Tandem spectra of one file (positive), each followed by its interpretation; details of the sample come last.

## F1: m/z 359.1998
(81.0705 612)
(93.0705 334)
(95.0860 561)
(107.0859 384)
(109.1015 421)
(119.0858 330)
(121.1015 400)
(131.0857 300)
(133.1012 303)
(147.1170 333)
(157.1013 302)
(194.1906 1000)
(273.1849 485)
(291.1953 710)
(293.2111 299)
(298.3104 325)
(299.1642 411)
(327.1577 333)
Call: Best ion formula, uncertain: C20H32KO3+. This ion alone may not settle the call. Confidence 0.89. Eluted at 595 s.
Annotated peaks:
m/z 81.0705 C6H9+
m/z 93.0705 C7H9+
m/z 95.0860 C7H11+
m/z 107.0859 C8H11+
m/z 109.1015 C8H13+
m/z 119.0858 C9H11+
m/z 121.1015 C9H13+
m/z 131.0857 C10H11+
m/z 133.1012 C10H13+
m/z 147.1170 C11H15+
m/z 157.1013 C12H13+
m/z 273.1849 C18H25O2+ (loss of C2H7KO)
m/z 291.1953 C18H27O3+ (loss of C2H5K)
m/z 293.2111 C18H29O3+ (loss of C2H3K)

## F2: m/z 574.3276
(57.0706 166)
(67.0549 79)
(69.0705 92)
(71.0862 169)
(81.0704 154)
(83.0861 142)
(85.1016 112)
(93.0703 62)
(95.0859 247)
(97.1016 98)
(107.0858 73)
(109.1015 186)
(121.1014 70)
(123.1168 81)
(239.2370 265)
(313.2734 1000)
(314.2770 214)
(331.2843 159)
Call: A weak lead: SQMG 16:0, C25H48O11S, [M+NH4]+. Confidence 0.65. Eluted at 662 s.
Annotated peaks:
m/z 57.0706 C4H9+
m/z 67.0549 C5H7+
m/z 69.0705 C5H9+
m/z 71.0862 C5H11+
m/z 81.0704 C6H9+
m/z 83.0861 C6H11+
m/z 85.1016 C6H13+
m/z 93.0703 C7H9+
m/z 95.0859 C7H11+
m/z 97.1016 C7H13+
m/z 107.0858 C8H11+
m/z 109.1015 C8H13+
m/z 121.1014 C9H13+
m/z 123.1168 C9H15+
m/z 239.2370 C16H31O+
m/z 313.2734 C19H37O3+
m/z 331.2843 C19H39O4+

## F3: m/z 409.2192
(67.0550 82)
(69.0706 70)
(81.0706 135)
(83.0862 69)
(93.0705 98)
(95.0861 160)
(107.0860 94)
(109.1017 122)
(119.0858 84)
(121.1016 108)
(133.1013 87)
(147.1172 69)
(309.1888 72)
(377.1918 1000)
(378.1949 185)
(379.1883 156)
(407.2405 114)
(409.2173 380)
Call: Tentative formulas, best first: C17H33N2O9+ (score 0.12, explains 79%). Losses from the precursor: CH4O to 377.1918. Small ions: 147.1172 C11H15+, 133.1013 C10H13+, 121.1016 C9H13+, 119.0858 C9H11+, 109.1017 C8H13+, 107.0860 C8H11+, 95.0861 C7H11+, 93.0705 C7H9+, 83.0862 C6H11+, 81.0706 C6H9+, 69.0706 C5H9+, 67.0550 C5H7+. Eluted at 629 s.

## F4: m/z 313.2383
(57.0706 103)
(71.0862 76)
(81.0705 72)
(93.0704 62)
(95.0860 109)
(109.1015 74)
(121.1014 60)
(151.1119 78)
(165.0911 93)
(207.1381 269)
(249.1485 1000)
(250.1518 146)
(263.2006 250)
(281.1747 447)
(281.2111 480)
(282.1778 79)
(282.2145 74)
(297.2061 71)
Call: The ion is C18H33O4+. A better scan would help confirm this. Some main peaks are unassigned, so the spectrum may be mixed. Eluted at 624 s.

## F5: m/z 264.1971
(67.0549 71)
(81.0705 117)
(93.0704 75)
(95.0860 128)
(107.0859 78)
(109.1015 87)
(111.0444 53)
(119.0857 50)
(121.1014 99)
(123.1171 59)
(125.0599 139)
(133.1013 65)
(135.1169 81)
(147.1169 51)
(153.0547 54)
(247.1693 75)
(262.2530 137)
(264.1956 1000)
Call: Best ion formula, uncertain: C16H26NO2+. Confidence 0.81. Eluted at 615 s.
Annotated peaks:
m/z 67.0549 C5H7+ (loss of C11H19NO2)
m/z 81.0705 C6H9+ (loss of C10H17NO2)
m/z 93.0704 C7H9+ (loss of C9H17NO2)
m/z 95.0860 C7H11+ (loss of C9H15NO2)
m/z 107.0859 C8H11+ (loss of C8H15NO2)
m/z 109.1015 C8H13+ (loss of C8H13NO2)
m/z 111.0444 C6H7O2+ (loss of C10H19N)
m/z 119.0857 C9H11+ (loss of C7H15NO2)
m/z 121.1014 C9H13+ (loss of C7H13NO2)
m/z 123.1171 C9H15+ (loss of C7H11NO2)
m/z 125.0599 C7H9O2+ (loss of C9H17N)
m/z 133.1013 C10H13+ (loss of C6H13NO2)
m/z 135.1169 C10H15+ (loss of C6H11NO2)
m/z 147.1169 C11H15+ (loss of C5H11NO2)
m/z 247.1693 C16H23O2+ (loss of NH3)
m/z 264.1956 C16H26NO2+ (precursor)

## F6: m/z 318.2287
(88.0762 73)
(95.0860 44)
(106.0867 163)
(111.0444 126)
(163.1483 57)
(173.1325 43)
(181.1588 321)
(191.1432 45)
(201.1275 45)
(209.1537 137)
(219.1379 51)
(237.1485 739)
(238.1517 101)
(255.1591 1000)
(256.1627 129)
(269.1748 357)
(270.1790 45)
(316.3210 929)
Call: Ion C16H32NO5+, likely [M+NH4]+ of C16H28O5; structure open. Confidence 0.83. Eluted at 591 s.
Annotated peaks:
m/z 95.0860 C7H11+
m/z 111.0444 C6H7O2+
m/z 163.1483 C12H19+ (loss of C4H13NO5)
m/z 173.1325 C13H17+ (loss of C3H15NO5)
m/z 181.1588 C12H21O+ (loss of C4H11NO4)
m/z 191.1432 C13H19O+ (loss of C3H13NO4)
m/z 201.1275 C14H17O+ (loss of C2H15NO4)
m/z 209.1537 C13H21O2+ (loss of C3H11NO3)
m/z 219.1379 C14H19O2+ (loss of C2H13NO3)
m/z 237.1485 C14H21O3+ (loss of C2H11NO2)
m/z 255.1591 C14H23O4+ (loss of C2H9NO)
m/z 269.1748 C15H25O4+ (loss of CH7NO)

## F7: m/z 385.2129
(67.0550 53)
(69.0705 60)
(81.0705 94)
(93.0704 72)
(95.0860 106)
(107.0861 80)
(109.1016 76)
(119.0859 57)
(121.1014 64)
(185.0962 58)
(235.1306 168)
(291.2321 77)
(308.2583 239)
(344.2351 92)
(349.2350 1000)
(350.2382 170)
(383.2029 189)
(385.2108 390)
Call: Losses from the precursor: HCl to 349.2350. Small ions: 121.1014 C9H13+, 119.0859 C9H11+, 109.1016 C8H13+, 107.0861 C8H11+, 95.0860 C7H11+, 93.0704 C7H9+, 81.0705 C6H9+, 69.0705 C5H9+, 67.0550 C5H7+. Eluted at 638 s.

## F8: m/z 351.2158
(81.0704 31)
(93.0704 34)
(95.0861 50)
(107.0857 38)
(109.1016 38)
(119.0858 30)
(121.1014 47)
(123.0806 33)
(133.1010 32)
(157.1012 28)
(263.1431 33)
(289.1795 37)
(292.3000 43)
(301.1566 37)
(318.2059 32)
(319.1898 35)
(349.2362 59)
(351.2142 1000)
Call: Ion C18H32NaO5+, likely [M+Na]+ of C18H32O5; structure open. This ion alone may not settle the call. Confidence 0.84. Eluted at 609 s.
Annotated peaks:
m/z 81.0704 C6H9+
m/z 93.0704 C7H9+
m/z 95.0861 C7H11+
m/z 107.0857 C8H11+
m/z 109.1016 C8H13+
m/z 119.0858 C9H11+
m/z 121.1014 C9H13+
m/z 123.0806 C8H11O+
m/z 133.1010 C10H13+
m/z 157.1012 C12H13+ (loss of C6H19NaO5)
m/z 319.1898 C17H28NaO4+ (loss of CH4O)
m/z 351.2142 C18H32NaO5+ (precursor)

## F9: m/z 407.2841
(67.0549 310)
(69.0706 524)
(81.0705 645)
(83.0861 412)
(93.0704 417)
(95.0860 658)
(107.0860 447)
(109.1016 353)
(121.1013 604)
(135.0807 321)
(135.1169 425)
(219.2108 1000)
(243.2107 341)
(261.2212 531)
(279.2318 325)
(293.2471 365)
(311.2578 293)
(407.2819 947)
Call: Tentative formulas, best first: C21H43O5S+ (score 0.40, explains 96%). Small ions: 135.1169 C10H15+, 121.1013 C9H13+, 109.1016 C8H13+, 107.0860 C8H11+, 95.0860 C7H11+, 93.0704 C7H9+, 83.0861 C6H11+, 81.0705 C6H9+, 69.0706 C5H9+, 67.0549 C5H7+. Eluted at 609 s.

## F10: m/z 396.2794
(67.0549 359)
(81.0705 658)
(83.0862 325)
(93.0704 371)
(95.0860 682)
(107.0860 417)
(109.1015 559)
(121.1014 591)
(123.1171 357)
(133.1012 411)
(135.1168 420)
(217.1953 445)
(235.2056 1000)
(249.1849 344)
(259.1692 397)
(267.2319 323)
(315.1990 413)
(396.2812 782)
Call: Tentative formulas, best first: C19H42NO5S+ (score 0.38, explains 91%). Small ions: 135.1168 C10H15+, 133.1012 C10H13+, 123.1171 C9H15+, 121.1014 C9H13+, 109.1015 C8H13+, 107.0860 C8H11+, 95.0860 C7H11+, 93.0704 C7H9+, 83.0862 C6H11+, 81.0705 C6H9+, 67.0549 C5H7+. Eluted at 643 s.

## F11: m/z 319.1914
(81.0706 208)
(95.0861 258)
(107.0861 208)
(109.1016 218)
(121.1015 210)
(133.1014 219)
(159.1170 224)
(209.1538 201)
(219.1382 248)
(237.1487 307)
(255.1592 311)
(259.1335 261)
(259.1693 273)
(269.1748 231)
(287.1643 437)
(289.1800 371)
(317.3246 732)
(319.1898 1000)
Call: Ion C19H27O4+, likely [M+H]+ of C19H26O4; structure open. Confidence 0.83. Eluted at 585 s.
Annotated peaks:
m/z 81.0706 C6H9+
m/z 95.0861 C7H11+
m/z 107.0861 C8H11+
m/z 109.1016 C8H13+
m/z 121.1015 C9H13+ (loss of C10H14O4)
m/z 133.1014 C10H13+ (loss of C9H14O4)
m/z 159.1170 C12H15+ (loss of C7H12O4)
m/z 209.1538 C13H21O2+ (loss of C6H6O2)
m/z 219.1382 C14H19O2+ (loss of C5H8O2)
m/z 237.1487 C14H21O3+ (loss of C5H6O)
m/z 255.1592 C14H23O4+ (loss of C5H4)
m/z 259.1335 C16H19O3+ (loss of C3H8O)
m/z 259.1693 C17H23O2+ (loss of C2H4O2)
m/z 269.1748 C15H25O4+ (loss of C4H2)
m/z 287.1643 C18H23O3+ (loss of CH4O)
m/z 289.1800 C18H25O3+ (loss of CH2O)
m/z 319.1898 C19H27O4+ (precursor)

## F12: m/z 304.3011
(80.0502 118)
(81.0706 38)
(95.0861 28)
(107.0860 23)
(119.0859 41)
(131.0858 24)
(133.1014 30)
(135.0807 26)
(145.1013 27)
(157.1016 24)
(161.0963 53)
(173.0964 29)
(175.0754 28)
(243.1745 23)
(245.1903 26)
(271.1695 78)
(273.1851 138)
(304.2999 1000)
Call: The ion is C21H38N+. A better scan would help confirm this. Eluted at 629 s.

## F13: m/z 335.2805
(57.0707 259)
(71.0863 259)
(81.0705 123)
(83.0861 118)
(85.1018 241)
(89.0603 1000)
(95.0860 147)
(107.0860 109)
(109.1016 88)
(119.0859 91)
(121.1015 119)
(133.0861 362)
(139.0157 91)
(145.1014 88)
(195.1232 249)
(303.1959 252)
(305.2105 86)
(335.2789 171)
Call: Ion C18H39O5+, likely [M+H]+ of C18H38O5; structure open. Class: Organooxygen compounds. A better scan would help confirm this. Confidence 0.91. Eluted at 629 s.
Structure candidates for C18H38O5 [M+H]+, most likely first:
0.15 2-[2-[2-(2-decoxyethoxy)ethoxy]ethoxy]ethanol, CCCCCCCCCCOCCOCCOCCOCCO
0.85 other
Annotated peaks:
m/z 57.0707 C4H9+
m/z 71.0863 C5H11+
m/z 81.0705 C6H9+
m/z 83.0861 C6H11+
m/z 85.1018 C6H13+
m/z 95.0860 C7H11+
m/z 107.0860 C8H11+
m/z 109.1016 C8H13+
m/z 119.0859 C9H11+
m/z 121.1015 C9H13+
m/z 145.1014 C11H13+ (loss of C7H26O5)
m/z 195.1232 C8H19O5+ (loss of C10H20)
m/z 335.2789 C18H39O5+ (precursor)

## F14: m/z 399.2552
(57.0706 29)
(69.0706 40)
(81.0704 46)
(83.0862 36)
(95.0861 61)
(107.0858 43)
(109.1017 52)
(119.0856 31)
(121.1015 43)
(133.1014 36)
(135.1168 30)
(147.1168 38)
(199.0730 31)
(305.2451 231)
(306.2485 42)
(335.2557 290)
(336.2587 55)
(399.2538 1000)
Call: Small ions: 147.1168 C11H15+, 135.1168 C10H15+, 133.1014 C10H13+, 121.1015 C9H13+, 119.0856 C9H11+, 109.1017 C8H13+, 107.0858 C8H11+, 95.0861 C7H11+, 83.0862 C6H11+, 81.0704 C6H9+, 69.0706 C5H9+, 57.0706 C4H9+. Eluted at 645 s.

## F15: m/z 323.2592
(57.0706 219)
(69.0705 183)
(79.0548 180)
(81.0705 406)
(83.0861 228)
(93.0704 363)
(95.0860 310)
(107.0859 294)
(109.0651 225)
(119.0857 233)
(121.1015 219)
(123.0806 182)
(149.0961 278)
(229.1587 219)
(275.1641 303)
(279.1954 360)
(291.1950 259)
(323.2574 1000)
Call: Ion C20H35O3+, likely [M+H]+ of C20H34O3; structure open. Confidence 0.77. Eluted at 593 s.
Annotated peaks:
m/z 57.0706 C4H9+
m/z 69.0705 C5H9+
m/z 79.0548 C6H7+
m/z 81.0705 C6H9+
m/z 83.0861 C6H11+
m/z 93.0704 C7H9+
m/z 95.0860 C7H11+
m/z 107.0859 C8H11+
m/z 109.0651 C7H9O+
m/z 119.0857 C9H11+
m/z 121.1015 C9H13+
m/z 123.0806 C8H11O+
m/z 149.0961 C10H13O+ (loss of C10H22O2)
m/z 279.1954 C17H27O3+ (loss of C3H8)
m/z 323.2574 C20H35O3+ (precursor)

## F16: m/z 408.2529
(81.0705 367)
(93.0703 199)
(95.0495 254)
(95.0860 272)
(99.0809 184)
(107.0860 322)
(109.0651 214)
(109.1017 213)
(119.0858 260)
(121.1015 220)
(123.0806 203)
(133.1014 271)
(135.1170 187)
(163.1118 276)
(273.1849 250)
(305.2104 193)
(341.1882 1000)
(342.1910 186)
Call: Best ion formula, uncertain: C20H39ClNO5+. Confidence 0.67. Eluted at 596 s.
Annotated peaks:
m/z 81.0705 C6H9+
m/z 93.0703 C7H9+
m/z 95.0495 C6H7O+
m/z 95.0860 C7H11+
m/z 99.0809 C6H11O+
m/z 107.0860 C8H11+
m/z 109.0651 C7H9O+
m/z 109.1017 C8H13+
m/z 119.0858 C9H11+
m/z 121.1015 C9H13+
m/z 123.0806 C8H11O+
m/z 133.1014 C10H13+
m/z 135.1170 C10H15+
m/z 163.1118 C11H15O+
m/z 341.1882 C19H30ClO3+ (loss of CH9NO2)

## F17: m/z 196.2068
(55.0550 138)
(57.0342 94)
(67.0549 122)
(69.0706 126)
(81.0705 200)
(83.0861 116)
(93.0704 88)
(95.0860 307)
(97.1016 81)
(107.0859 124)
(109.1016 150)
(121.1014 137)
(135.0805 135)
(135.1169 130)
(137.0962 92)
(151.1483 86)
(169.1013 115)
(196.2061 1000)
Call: The ion is C13H26N+. Eluted at 586 s.

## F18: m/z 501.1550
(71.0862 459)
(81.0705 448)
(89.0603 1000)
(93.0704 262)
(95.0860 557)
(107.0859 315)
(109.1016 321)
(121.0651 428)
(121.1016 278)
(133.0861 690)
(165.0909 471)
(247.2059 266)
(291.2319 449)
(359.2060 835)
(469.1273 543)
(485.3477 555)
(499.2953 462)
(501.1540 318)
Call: Losses from the precursor: CH4O to 469.1273. Small ions: 121.1016 C9H13+, 109.1016 C8H13+, 107.0859 C8H11+, 95.0860 C7H11+, 93.0704 C7H9+, 89.0603 C4H9O2+, 81.0705 C6H9+, 71.0862 C5H11+. Eluted at 655 s.

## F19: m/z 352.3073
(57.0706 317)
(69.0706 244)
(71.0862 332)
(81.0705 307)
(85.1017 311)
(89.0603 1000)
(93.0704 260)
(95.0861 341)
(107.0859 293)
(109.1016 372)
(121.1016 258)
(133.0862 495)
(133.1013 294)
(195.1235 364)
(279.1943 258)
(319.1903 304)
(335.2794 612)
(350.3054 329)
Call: Best ion formula, uncertain: C18H42NO5+. Confidence 0.56. Eluted at 629 s.
Structure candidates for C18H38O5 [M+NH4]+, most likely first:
0.19 2-[2-[2-(2-decoxyethoxy)ethoxy]ethoxy]ethanol, CCCCCCCCCCOCCOCCOCCOCCO
0.81 other
Annotated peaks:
m/z 57.0706 C4H9+
m/z 69.0706 C5H9+
m/z 71.0862 C5H11+
m/z 81.0705 C6H9+
m/z 85.1017 C6H13+
m/z 93.0704 C7H9+
m/z 95.0861 C7H11+
m/z 107.0859 C8H11+
m/z 109.1016 C8H13+
m/z 121.1016 C9H13+
m/z 133.1013 C10H13+
m/z 195.1235 C8H19O5+ (loss of C10H23N)
m/z 335.2794 C18H39O5+ (loss of NH3)

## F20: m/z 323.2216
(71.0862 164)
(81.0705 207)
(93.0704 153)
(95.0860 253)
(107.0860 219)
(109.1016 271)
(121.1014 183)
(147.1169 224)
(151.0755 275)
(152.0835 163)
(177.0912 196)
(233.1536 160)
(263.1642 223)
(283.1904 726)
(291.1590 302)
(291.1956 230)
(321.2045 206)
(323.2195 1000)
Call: Losses from the precursor: CH4O to 291.1956. Small ions: 147.1169 C11H15+, 121.1014 C9H13+, 109.1016 C8H13+, 107.0860 C8H11+, 95.0860 C7H11+, 93.0704 C7H9+, 81.0705 C6H9+, 71.0862 C5H11+. Eluted at 606 s.

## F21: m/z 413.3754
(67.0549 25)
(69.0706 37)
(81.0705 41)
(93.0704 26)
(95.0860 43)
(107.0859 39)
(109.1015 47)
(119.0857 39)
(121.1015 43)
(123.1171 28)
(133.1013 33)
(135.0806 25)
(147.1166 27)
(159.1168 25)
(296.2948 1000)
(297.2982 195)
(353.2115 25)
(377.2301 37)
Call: Best ion formula, uncertain: C24H49N2O3+. Confidence 0.81. Eluted at 617 s.
Annotated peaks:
m/z 81.0705 C6H9+
m/z 95.0860 C7H11+
m/z 109.1015 C8H13+
m/z 121.1015 C9H13+
m/z 296.2948 C19H38NO+ (loss of C5H11NO2)

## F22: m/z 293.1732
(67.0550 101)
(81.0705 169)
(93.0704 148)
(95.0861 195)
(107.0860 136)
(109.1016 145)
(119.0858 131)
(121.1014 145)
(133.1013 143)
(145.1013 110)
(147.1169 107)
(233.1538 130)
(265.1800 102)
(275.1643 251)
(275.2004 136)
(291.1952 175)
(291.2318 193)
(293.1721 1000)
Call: Best ion formula, uncertain: C15H26NaO4+. This spectrum alone may not be enough to confirm it. Confidence 0.69. Eluted at 589 s.
Annotated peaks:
m/z 67.0550 C5H7+
m/z 81.0705 C6H9+
m/z 93.0704 C7H9+
m/z 95.0861 C7H11+ (loss of C8H15NaO4)
m/z 107.0860 C8H11+ (loss of C7H15NaO4)
m/z 109.1016 C8H13+ (loss of C7H13NaO4)
m/z 119.0858 C9H11+ (loss of C6H15NaO4)
m/z 121.1014 C9H13+ (loss of C6H13NaO4)
m/z 133.1013 C10H13+ (loss of C5H13NaO4)
m/z 145.1013 C11H13+ (loss of C4H13NaO4)
m/z 147.1169 C11H15+ (loss of C4H11NaO4)
m/z 233.1538 C15H21O2+ (loss of H5NaO2)
m/z 293.1721 C15H26NaO4+ (precursor)

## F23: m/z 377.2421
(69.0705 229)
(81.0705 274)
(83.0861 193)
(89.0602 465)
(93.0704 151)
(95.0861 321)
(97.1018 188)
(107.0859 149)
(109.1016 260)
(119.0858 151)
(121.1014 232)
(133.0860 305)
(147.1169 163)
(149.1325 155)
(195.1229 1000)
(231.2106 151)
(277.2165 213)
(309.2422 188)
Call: Small ions: 149.1325 C11H17+, 147.1169 C11H15+, 121.1014 C9H13+, 119.0858 C9H11+, 109.1016 C8H13+, 107.0859 C8H11+, 97.1018 C7H13+, 95.0861 C7H11+, 93.0704 C7H9+, 89.0602 C4H9O2+, 83.0861 C6H11+, 81.0705 C6H9+, 69.0705 C5H9+. Eluted at 650 s.

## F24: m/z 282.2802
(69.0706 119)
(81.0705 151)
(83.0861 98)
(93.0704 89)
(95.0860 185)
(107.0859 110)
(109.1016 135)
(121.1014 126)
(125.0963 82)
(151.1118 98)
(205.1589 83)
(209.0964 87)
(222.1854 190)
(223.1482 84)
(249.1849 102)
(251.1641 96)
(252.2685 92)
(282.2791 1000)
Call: Best ion formula, uncertain: C18H36NO+. Confidence 0.84. Eluted at 591 s.
Annotated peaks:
m/z 69.0706 C5H9+
m/z 81.0705 C6H9+
m/z 83.0861 C6H11+ (loss of C12H25NO)
m/z 93.0704 C7H9+ (loss of C11H27NO)
m/z 95.0860 C7H11+ (loss of C11H25NO)
m/z 107.0859 C8H11+ (loss of C10H25NO)
m/z 109.1016 C8H13+ (loss of C10H23NO)
m/z 121.1014 C9H13+ (loss of C9H23NO)
m/z 125.0963 C8H13O+ (loss of C10H23N)
m/z 151.1118 C10H15O+ (loss of C8H21N)
m/z 252.2685 C17H34N+ (loss of CH2O)
m/z 282.2791 C18H36NO+ (precursor)

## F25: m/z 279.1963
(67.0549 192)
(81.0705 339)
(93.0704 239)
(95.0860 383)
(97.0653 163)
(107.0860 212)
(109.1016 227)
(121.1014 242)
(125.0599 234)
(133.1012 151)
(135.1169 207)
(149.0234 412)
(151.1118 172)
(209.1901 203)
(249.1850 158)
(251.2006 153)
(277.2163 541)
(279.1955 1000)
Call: The ion is C17H27O3+. Confidence 1.00. Eluted at 640 s.
Annotated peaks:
m/z 67.0549 C5H7+
m/z 81.0705 C6H9+ (loss of C11H18O3)
m/z 93.0704 C7H9+ (loss of C10H18O3)
m/z 95.0860 C7H11+ (loss of C10H16O3)
m/z 97.0653 C6H9O+ (loss of C11H18O2)
m/z 107.0860 C8H11+ (loss of C9H16O3)
m/z 109.1016 C8H13+ (loss of C9H14O3)
m/z 121.1014 C9H13+ (loss of C8H14O3)
m/z 125.0599 C7H9O2+ (loss of C10H18O)
m/z 133.1012 C10H13+ (loss of C7H14O3)
m/z 135.1169 C10H15+ (loss of C7H12O3)
m/z 151.1118 C10H15O+ (loss of C7H12O2)
m/z 209.1901 C14H25O+ (loss of C3H2O2)
m/z 249.1850 C16H25O2+ (loss of CH2O)
m/z 251.2006 C16H27O2+ (loss of CO)
m/z 279.1955 C17H27O3+ (precursor)

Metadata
Listed for the study as a whole: Synechococcus, environmental samples
Mass spectrometer: Q Exactive HF-X
Preparation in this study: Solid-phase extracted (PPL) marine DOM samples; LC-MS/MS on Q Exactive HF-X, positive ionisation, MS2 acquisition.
Method: positive mode, MS2, Q Exactive HF-X
Dataset: DOM Interlab-LCMS 2021 - lab 18
